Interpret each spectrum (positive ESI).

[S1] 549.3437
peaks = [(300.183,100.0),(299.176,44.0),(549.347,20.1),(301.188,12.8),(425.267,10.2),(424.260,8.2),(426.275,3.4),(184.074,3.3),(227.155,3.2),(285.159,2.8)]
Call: Ranked ion formulas (unconfirmed): C32H45N4O4+, score 0.16. It comes off at 4.3 min.

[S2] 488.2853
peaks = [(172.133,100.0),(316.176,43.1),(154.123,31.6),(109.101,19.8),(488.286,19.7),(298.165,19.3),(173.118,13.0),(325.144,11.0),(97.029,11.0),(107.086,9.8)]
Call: Ranked ion formulas (unconfirmed): C24H42NO9+, score 0.83. Small ions: 173.118 C9H17O3+, 172.133 C9H18NO2+, 154.123 C9H16NO+, 109.101 C8H13+, 97.029 C5H5O2+. It comes off at 4.3 min.

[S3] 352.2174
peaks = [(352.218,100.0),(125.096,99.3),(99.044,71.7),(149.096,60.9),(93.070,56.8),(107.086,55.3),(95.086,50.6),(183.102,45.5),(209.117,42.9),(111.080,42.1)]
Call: Small ions: 149.096 C10H13O+, 107.086 C8H11+, 99.044 C5H7O2+, 95.086 C7H11+, 93.070 C7H9+. It comes off at 4.2 min.

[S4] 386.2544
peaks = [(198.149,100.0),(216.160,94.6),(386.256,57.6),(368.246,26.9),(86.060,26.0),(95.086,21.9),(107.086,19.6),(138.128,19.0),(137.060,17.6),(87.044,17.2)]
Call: Ion formula probably C20H36NO6+. A better scan would help confirm this. (p = 0.77). It comes off at 4.2 min.

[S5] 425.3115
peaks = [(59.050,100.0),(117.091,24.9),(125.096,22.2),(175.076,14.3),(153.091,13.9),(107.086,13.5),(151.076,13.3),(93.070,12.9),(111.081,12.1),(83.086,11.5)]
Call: Likely PPG (7), CC(O)COC(C)COC(C)COC(C)COC(C)COC(C)COC(C)CO (C21H44O8, [M+H]+). Likely class: Organooxygen compounds. (p = 0.77). It comes off at 4.2 min.
Structure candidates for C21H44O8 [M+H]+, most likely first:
  0.77 PPG (7), CC(O)COC(C)COC(C)COC(C)COC(C)COC(C)COC(C)CO
  0.23 not listed

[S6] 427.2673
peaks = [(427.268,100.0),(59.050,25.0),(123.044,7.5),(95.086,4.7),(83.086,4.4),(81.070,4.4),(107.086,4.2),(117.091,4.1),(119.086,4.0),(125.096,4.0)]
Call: Small ions: 123.044 C7H7O2+, 95.086 C7H11+, 83.086 C6H11+, 81.070 C6H9+, 59.050 C3H7O+. It comes off at 4.2 min.

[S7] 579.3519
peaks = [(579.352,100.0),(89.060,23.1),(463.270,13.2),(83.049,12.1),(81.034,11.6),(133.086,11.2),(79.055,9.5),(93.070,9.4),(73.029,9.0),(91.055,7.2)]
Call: Ion formula probably C32H51O9+. A better scan would help confirm this. (p = 0.76). It comes off at 4.2 min.

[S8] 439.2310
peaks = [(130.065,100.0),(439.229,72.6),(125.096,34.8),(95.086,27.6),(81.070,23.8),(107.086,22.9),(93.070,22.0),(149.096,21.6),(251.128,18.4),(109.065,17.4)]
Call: Small ions: 130.065 C9H8N+, 107.086 C8H11+, 95.086 C7H11+, 93.070 C7H9+, 81.070 C6H9+. Often a marker: 130.065 (indole methylene); isomers are possible. It comes off at 4.2 min.

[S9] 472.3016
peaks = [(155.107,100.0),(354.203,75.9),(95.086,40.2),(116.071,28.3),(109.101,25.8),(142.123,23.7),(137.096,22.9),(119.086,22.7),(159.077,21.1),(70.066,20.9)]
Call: Ion C23H42N3O7+, likely [M+H]+ of C23H41N3O7; structure open. (p = 0.84). It comes off at 4.2 min.

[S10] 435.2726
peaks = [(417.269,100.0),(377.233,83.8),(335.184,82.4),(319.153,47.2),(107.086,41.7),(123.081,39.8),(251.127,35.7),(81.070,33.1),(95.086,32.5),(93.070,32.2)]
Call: Small ions: 123.081 C8H11O+, 107.086 C8H11+, 95.086 C7H11+, 93.070 C7H9+, 81.070 C6H9+. It comes off at 4.2 min.

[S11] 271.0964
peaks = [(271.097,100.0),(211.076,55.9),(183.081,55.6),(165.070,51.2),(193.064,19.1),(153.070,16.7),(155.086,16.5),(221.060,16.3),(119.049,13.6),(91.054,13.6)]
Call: [M+H]+ of C16H14O4; a weak lead is COc1cc(C=Cc2ccc(O)c(C=O)c2)ccc1O or something close to it. Likely class: Stilbenes. (p = 0.50). It comes off at 4.2 min.
Structure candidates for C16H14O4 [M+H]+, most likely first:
  0.12 COc1cc(C=Cc2ccc(O)c(C=O)c2)ccc1O
  0.05 COc1cc(C=Cc2ccc(O)cc2)cc(C=O)c1O (in silico)
  0.83 not listed

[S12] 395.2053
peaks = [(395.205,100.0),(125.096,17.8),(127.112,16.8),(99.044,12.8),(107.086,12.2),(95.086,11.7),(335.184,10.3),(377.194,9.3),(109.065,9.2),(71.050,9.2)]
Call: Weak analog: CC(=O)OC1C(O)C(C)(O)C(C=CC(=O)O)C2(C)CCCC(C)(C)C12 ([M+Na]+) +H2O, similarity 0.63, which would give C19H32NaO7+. Ranked ion formulas (unconfirmed): C21H31O7+, score 0.70. The first would be C21H30O7 as [M+H]+. Neutral losses: H2O to 377.194, C2H4O2 to 335.184. Small ions: 127.112 C8H15O+, 109.065 C7H9O+, 107.086 C8H11+, 99.044 C5H7O2+, 95.086 C7H11+. It comes off at 4.2 min.

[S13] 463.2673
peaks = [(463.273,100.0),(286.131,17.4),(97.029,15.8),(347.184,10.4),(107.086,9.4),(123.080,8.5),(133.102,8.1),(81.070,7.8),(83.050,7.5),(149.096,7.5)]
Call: Small ions: 123.080 C8H11O+, 107.086 C8H11+, 97.029 C5H5O2+, 83.050 C5H7O+, 81.070 C6H9+. It comes off at 4.2 min.

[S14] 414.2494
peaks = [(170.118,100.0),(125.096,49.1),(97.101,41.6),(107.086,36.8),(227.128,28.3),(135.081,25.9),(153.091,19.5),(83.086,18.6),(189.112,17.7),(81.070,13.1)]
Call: Ranked ion formulas (unconfirmed): C21H36NO7+, score 0.64. Small ions: 170.118 C9H16NO2+, 135.081 C9H11O+, 107.086 C8H11+, 97.101 C7H13+, 83.086 C6H11+. It comes off at 4.2 min.

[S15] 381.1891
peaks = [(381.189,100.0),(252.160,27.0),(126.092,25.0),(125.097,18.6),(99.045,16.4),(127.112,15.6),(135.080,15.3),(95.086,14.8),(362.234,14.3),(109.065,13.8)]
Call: Small ions: 135.080 C9H11O+, 127.112 C8H15O+, 126.092 C7H12NO+, 99.045 C5H7O2+, 95.086 C7H11+. It comes off at 4.2 min.

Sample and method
Species: Homo sapiens
MS platform: Q Exactive
Material: feces
Swab type: S3
Method: C18 RP-UHPLC Q Exactive positive
Extract: 90% methanol
Project: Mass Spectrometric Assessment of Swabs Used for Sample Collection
